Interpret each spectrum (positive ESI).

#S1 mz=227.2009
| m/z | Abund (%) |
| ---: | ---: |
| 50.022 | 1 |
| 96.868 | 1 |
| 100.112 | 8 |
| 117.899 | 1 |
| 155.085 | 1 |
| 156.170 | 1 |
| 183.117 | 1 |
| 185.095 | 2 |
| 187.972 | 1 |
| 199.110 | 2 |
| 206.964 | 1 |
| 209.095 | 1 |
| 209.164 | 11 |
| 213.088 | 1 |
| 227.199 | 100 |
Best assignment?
Not annotated. RT 933 s.

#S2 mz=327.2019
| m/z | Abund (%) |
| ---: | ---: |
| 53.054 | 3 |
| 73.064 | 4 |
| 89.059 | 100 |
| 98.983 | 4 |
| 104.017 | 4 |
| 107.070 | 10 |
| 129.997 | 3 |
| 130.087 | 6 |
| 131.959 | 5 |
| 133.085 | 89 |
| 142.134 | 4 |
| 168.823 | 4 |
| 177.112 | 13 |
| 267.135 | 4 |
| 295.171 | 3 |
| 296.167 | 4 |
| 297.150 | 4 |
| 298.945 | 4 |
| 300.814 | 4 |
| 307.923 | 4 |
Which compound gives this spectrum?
Likely heptaethylene glycol, OCCOCCOCCOCCOCCOCCOCCO or a close isomer (C14H30O8, [M+H]+). RT 940 s.
Annotated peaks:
89.059 = C4H9O2+
107.070 = C4H11O3+
133.085 = C6H13O3+
177.112 = C8H17O4+
Candidates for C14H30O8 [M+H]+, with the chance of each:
heptaethylene glycol, OCCOCCOCCOCCOCCOCCOCCO: 0.43
other: 0.57

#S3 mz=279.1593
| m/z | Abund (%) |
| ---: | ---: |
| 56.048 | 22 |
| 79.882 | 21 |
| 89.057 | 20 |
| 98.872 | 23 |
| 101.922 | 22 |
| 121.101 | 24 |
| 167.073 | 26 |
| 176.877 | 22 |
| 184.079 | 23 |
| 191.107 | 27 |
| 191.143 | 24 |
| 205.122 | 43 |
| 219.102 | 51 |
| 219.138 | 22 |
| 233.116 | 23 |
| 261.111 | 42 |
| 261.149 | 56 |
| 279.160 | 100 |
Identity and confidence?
Best ion formula, uncertain: C16H23O4+. RT 929 s.

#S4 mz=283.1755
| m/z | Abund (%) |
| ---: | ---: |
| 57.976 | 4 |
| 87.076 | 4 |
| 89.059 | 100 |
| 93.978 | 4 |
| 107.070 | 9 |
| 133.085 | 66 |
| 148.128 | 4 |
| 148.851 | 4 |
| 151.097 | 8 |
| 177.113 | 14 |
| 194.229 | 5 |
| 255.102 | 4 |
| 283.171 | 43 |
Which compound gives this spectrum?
Likely Hexaethylene glycol, OCCOCCOCCOCCOCCOCCO or a close isomer (C12H26O7, [M+H]+). RT 934 s.
Annotated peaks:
89.059 = C4H9O2+
107.070 = C4H11O3+
133.085 = C6H13O3+
151.097 = C6H15O4+
283.171 = precursor
Candidates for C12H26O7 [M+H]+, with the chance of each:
Hexaethylene glycol, OCCOCCOCCOCCOCCOCCO: 0.41
other: 0.59

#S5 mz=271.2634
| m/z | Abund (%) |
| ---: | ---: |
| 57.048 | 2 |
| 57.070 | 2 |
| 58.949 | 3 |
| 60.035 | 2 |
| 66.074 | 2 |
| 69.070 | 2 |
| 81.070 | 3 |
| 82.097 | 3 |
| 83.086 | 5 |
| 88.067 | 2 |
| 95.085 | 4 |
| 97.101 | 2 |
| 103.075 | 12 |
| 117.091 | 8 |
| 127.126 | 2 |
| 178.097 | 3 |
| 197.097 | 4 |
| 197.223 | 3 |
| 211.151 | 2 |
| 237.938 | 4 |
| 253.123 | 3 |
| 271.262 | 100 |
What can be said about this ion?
C17H35O2+; most likely C17H34O2 as [M+H]+. No structure assigned. RT 925 s.
Annotated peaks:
57.070 = C4H9+
69.070 = C5H9+
81.070 = C6H9+
83.086 = C6H11+
95.085 = C7H11+
97.101 = C7H13+
103.075 = C5H11O2+
117.091 = C6H13O2+
271.262 = precursor
Candidates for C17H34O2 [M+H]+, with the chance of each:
Methyl hexadecanoate, CCCCCCCCCCCCCCCC(=O)OC: 0.19
Ethyl pentadecanoate, CCCCCCCCCCCCCCC(=O)OCC: 0.03
other: 0.78

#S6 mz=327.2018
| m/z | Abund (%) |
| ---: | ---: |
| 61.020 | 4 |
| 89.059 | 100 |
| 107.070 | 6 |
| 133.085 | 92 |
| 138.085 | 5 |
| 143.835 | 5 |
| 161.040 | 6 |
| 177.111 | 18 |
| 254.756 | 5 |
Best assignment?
[M+H]+ of C14H30O8; best candidate, uncertain: heptaethylene glycol, OCCOCCOCCOCCOCCOCCOCCO. Class: Organooxygen compounds. RT 929 s.
Annotated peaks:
89.059 = C4H9O2+
107.070 = C4H11O3+
133.085 = C6H13O3+
177.111 = C8H17O4+
Candidates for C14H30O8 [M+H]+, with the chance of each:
heptaethylene glycol, OCCOCCOCCOCCOCCOCCOCCO: 0.55
other: 0.45

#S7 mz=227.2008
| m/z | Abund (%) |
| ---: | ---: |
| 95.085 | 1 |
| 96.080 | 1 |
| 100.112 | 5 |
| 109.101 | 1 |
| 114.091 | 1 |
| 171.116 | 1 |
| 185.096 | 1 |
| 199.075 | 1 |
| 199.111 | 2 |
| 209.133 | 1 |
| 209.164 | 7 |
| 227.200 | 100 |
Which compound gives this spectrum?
Low-mass fragments fit 109.101 C8H13+, 95.085 C7H11+. RT 946 s.

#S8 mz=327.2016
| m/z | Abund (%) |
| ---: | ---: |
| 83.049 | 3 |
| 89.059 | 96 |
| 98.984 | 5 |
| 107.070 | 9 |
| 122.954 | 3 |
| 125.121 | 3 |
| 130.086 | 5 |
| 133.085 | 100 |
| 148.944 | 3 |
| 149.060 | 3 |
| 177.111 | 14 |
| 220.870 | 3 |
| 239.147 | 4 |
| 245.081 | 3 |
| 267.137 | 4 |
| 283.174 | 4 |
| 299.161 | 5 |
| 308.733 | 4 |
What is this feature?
Likely heptaethylene glycol, OCCOCCOCCOCCOCCOCCOCCO or a close isomer (C14H30O8, [M+H]+). RT 955 s.
Annotated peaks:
89.059 = C4H9O2+
107.070 = C4H11O3+
133.085 = C6H13O3+
177.111 = C8H17O4+
Candidates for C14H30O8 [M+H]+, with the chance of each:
heptaethylene glycol, OCCOCCOCCOCCOCCOCCOCCO: 0.43
other: 0.57

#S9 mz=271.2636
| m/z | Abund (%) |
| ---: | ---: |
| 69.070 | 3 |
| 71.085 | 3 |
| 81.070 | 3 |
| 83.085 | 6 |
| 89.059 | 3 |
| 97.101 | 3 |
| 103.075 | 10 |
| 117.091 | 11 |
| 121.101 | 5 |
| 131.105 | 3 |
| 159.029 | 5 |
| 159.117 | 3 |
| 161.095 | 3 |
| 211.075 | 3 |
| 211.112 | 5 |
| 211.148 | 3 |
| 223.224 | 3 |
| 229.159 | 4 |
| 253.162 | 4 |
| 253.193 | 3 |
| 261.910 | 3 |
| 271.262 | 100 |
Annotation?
Composition C17H35O2+; not identified further. RT 937 s.

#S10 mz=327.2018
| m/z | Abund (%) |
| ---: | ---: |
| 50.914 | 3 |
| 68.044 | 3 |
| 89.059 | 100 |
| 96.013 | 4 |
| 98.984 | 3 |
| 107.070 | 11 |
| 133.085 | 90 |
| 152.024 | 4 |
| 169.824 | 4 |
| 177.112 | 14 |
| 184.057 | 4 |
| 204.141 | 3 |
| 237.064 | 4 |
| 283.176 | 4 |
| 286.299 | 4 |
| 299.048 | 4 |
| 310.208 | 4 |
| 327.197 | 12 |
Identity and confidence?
[M+H]+ of C14H30O8; best candidate, uncertain: heptaethylene glycol, OCCOCCOCCOCCOCCOCCOCCO. Class: Organooxygen compounds. RT 942 s.
Annotated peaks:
89.059 = C4H9O2+
107.070 = C4H11O3+
133.085 = C6H13O3+
177.112 = C8H17O4+
327.197 = precursor
Candidates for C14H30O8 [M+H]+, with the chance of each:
heptaethylene glycol, OCCOCCOCCOCCOCCOCCOCCO: 0.55
other: 0.45

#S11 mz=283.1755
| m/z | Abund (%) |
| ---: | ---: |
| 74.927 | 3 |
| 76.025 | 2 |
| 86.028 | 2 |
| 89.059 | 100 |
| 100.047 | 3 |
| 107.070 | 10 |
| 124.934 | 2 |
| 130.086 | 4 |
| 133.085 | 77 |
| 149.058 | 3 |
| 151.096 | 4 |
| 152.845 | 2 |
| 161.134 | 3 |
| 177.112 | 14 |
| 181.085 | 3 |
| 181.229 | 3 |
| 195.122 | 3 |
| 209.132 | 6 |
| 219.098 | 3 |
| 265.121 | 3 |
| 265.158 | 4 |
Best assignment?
Likely Hexaethylene glycol, OCCOCCOCCOCCOCCOCCO or a close isomer (C12H26O7, [M+H]+). RT 948 s.
Annotated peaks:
89.059 = C4H9O2+
107.070 = C4H11O3+
133.085 = C6H13O3+
151.096 = C6H15O4+
177.112 = C8H17O4+
Candidates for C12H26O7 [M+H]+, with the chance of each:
Hexaethylene glycol, OCCOCCOCCOCCOCCOCCO: 0.41
other: 0.59

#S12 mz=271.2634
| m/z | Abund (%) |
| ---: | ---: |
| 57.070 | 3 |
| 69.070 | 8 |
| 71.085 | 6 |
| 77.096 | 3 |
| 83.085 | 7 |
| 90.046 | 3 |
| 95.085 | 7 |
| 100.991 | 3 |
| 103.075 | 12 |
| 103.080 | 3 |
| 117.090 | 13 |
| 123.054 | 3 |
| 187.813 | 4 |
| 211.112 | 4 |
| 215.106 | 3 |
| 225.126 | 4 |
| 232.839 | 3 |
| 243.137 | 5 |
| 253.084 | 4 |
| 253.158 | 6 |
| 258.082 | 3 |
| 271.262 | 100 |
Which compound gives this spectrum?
C17H35O2+; most likely C17H34O2 as [M+H]+. No structure assigned. RT 938 s.

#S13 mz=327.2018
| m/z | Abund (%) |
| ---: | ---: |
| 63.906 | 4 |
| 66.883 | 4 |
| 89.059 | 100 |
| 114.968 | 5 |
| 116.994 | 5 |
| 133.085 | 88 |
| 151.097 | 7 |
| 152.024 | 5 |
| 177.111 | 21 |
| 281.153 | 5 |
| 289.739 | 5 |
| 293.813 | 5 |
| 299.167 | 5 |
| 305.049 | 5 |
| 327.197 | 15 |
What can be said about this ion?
Likely heptaethylene glycol, OCCOCCOCCOCCOCCOCCOCCO (C14H30O8, [M+H]+). This scan alone may not settle the call. RT 927 s.
Annotated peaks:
89.059 = C4H9O2+ from *CCOCCO
133.085 = C6H13O3+ from *CCOCCOCCO
177.111 = C8H17O4+ from *CCOCCOCCOCCO
327.197 = precursor
Candidates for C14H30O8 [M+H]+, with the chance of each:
heptaethylene glycol, OCCOCCOCCOCCOCCOCCOCCO: 0.85
other: 0.15

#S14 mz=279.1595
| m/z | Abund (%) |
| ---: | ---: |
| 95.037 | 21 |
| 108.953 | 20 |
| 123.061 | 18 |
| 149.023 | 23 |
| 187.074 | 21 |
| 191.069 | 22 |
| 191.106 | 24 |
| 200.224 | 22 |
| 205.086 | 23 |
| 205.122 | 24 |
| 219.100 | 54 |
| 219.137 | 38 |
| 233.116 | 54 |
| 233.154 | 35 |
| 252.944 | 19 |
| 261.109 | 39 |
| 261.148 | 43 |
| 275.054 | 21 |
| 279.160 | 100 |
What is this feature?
C16H23O4+; most likely C16H22O4 as [M+H]+. No structure assigned. RT 942 s.
Annotated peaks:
149.023 = C8H5O3+
191.069 = C11H11O3+ (loss of C5H12O)
191.106 = C12H15O2+ (loss of C4H8O2)
205.086 = C12H13O3+ (loss of C4H10O)
205.122 = C13H17O2+ (loss of C3H6O2)
219.100 = C13H15O3+ (loss of C3H8O)
219.137 = C14H19O2+ (loss of C2H4O2)
233.116 = C14H17O3+ (loss of C2H6O)
261.148 = C16H21O3+ (loss of H2O)
279.160 = precursor

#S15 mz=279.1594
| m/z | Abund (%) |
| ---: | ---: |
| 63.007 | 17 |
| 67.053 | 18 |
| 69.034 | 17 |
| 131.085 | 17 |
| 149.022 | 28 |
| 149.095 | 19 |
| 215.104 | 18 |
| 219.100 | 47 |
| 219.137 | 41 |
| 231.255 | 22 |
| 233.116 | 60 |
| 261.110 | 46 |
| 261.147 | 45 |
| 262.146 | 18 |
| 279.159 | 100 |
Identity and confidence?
C16H23O4+; most likely C16H22O4 as [M+H]+. No structure assigned. RT 948 s.
Annotated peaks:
63.007 = CH3O3+
67.053 = C5H7+
69.034 = C4H5O+
131.085 = C10H11+
149.022 = C8H5O3+
149.095 = C10H13O+
219.137 = C14H19O2+ (loss of C2H4O2)
233.116 = C14H17O3+ (loss of C2H6O)
261.147 = C16H21O3+ (loss of H2O)
279.159 = precursor
Candidates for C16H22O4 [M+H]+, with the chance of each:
C=C(C)C(=O)OC1CC2CC1C1CC(OC(C)=O)CC21: 0.07
ethyl 3-[4-(3-ethoxy-3-oxopropyl)phenyl]propanoate, CCOC(=O)CCc1ccc(CCC(=O)OCC)cc1: 0.05
other: 0.88

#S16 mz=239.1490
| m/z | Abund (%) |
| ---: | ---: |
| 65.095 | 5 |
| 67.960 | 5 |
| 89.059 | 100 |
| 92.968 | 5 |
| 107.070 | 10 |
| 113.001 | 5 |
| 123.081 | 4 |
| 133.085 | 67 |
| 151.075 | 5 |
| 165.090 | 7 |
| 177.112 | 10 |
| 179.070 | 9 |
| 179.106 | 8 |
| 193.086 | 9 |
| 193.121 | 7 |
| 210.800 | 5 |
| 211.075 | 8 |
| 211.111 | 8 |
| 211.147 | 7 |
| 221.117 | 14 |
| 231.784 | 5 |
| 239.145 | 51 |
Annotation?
Formula candidates: C10H23O6+ (score 0.43, explains 45%). Low-mass fragments fit 133.085 C6H13O3+, 107.070 C4H11O3+, 89.059 C4H9O2+. Commonly read as 133.085 (polyethylene glycol unit), 89.059 (polyethylene glycol unit), though other structures fit. RT 949 s.

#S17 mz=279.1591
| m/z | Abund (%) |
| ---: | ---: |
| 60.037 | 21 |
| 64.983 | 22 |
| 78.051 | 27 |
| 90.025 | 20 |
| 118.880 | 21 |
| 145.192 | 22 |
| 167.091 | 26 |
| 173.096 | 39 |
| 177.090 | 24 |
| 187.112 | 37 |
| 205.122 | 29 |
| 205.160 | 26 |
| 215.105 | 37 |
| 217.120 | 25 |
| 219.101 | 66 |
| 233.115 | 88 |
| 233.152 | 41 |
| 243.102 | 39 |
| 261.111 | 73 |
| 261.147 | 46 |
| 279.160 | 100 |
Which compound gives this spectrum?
Composition C16H23O4+; not identified further. RT 950 s.

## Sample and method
Source given for the study: environmental samples
Mass spectrometer: LTQ Orbitrap Elite
Material: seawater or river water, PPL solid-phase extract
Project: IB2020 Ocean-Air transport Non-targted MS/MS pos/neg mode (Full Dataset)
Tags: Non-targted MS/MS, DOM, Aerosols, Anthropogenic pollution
